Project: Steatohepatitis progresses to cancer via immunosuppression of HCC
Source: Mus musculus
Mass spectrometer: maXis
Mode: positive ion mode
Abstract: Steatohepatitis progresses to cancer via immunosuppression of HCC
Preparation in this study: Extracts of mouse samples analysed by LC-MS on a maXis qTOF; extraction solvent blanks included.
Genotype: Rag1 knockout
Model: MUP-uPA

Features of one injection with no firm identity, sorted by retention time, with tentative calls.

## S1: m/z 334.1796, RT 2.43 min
86.0963 (520, C5H12N+), 120.0817 (372, C8H10N+), 132.1019 (365, C6H14NO2+), 173.1288 (337, C8H17N2O2+ loss of C9H7NO2), 175.0907 (495), 201.1257 (999, C9H17N2O3+ loss of C8H7NO), 215.1398 (379, C10H19N2O3+ loss of C7H5NO), 219.1346 (339, C9H19N2O4+ loss of C8H5N), 233.1504 (495), 332.2189 (680)
Best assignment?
Tentatively Ala-Pro-Phe, CC(N)C(=O)N1CCCC1C(=O)NC(Cc1ccccc1)C(=O)O or a related isomer (C17H23N3O4, [M+H]+). This scan alone may not settle the call. Confidence 0.52.
Candidates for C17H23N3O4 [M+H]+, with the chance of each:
  Ala-Pro-Phe, CC(N)C(=O)N1CCCC1C(=O)NC(Cc1ccccc1)C(=O)O (0.52)
  not listed (0.48)

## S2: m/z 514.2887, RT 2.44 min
86.0951 (119, C5H12N+), 136.0781 (93, C8H10NO+), 155.0818 (93, C7H11N2O2+), 187.1086 (71, C8H15N2O3+), 197.1334 (90, C15H17+), 215.1420 (108), 284.1253 (126, C12H18N3O5+), 415.2230 (212, C18H31N4O7+ loss of C5H9NO), 512.2669 (85), 514.2896 (999, precursor)
Which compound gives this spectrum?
C23H40N5O8+; most likely C23H39N5O8 as [M+H]+. No structure assigned. This scan alone may not settle the call. Confidence 0.89.

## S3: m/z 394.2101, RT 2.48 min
86.0967 (479, C5H12N+), 116.0720 (332, C5H10NO2+), 120.0815 (455, C8H10N+), 166.0627 (842, C7H8N3O2+), 216.0912 (428), 279.1442 (664, C13H19N4O3+ loss of C5H9NO2), 300.1128 (459), 392.2013 (500), 392.2171 (525), 394.2094 (999, precursor)
What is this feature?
C18H28N5O5+; most likely C18H27N5O5 as [M+H]+. No structure assigned. This scan alone may not settle the call. Confidence 0.70.

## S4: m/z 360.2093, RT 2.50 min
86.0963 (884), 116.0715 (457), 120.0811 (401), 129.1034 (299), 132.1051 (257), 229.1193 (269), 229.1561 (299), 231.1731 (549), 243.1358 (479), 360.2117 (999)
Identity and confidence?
Fragments with one fitting formula: 116.0715 C5H10NO2+, 86.0963 C5H12N+. Often a marker: 86.0963 (leucine or isoleucine immonium); isomers are possible.

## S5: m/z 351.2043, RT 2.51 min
86.0953 (182, C5H12N+), 116.0696 (138), 120.0813 (180, C8H10N+), 123.0557 (999, C6H7N2O+), 159.1161 (64, C12H15+ loss of C5H12N4O4), 208.1457 (109, C11H18N3O+ loss of C6H9NO3), 233.1685 (80, C14H21N2O+ loss of C3H6N2O3), 236.1414 (542, C12H18N3O2+ loss of C5H9NO2), 261.1615 (89, C15H21N2O2+ loss of C2H6N2O2), 351.2044 (458, precursor)
What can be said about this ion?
Tentative composition C17H27N4O4+. Confidence 0.54.

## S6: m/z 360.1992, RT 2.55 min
86.0953 (999, C5H12N+), 116.0714 (167, C5H10NO2+), 141.1015 (165, C7H13N2O+), 155.1187 (229, C8H15N2O+), 200.1413 (941, C9H18N3O2+ loss of C7H12O2S), 228.1352 (899, C10H18N3O3+ loss of C6H12OS), 229.1555 (808, C11H21N2O3+ loss of C5H9NOS), 245.1299 (157, C14H17N2O2+ loss of C2H13NO2S), 358.2000 (149), 360.1965 (760, precursor)
Identity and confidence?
Tentative composition C16H30N3O4S+. This scan alone may not settle the call. Confidence 0.64.
Candidates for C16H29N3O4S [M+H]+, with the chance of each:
  Met-Pro-Ile, CCC(C)C(NC(=O)C1CCCN1C(=O)C(N)CCSC)C(=O)O (0.14)
  Met-Pro-Leu, CSCCC(N)C(=O)N1CCCC1C(=O)NC(CC(C)C)C(=O)O (0.11)
  not listed (0.75)

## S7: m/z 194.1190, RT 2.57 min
91.0582 (48), 120.0814 (999, C8H10N+ loss of C3H6O2), 121.0857 (113), 131.0406 (40), 132.0731 (43), 134.1115 (35), 135.0261 (39), 142.0504 (42), 177.0889 (82), 194.1200 (703, precursor)
Identity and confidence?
C11H16NO2+; most likely C11H15NO2 as [M+H]+. No structure assigned. This scan alone may not settle the call. Confidence 0.86.

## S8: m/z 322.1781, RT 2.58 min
86.0967 (416, C5H12N+), 116.0704 (353, C5H10NO2+), 120.0815 (999, C8H10N+), 124.0788 (380), 129.1024 (857, C6H13N2O+ loss of C10H11NO3), 136.0789 (290), 157.0959 (374), 166.0889 (725), 208.0620 (328, C10H10NO4+ loss of C6H14N2), 322.1788 (882, precursor)
Best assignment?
Tentative composition C16H24N3O4+. Confidence 0.53.
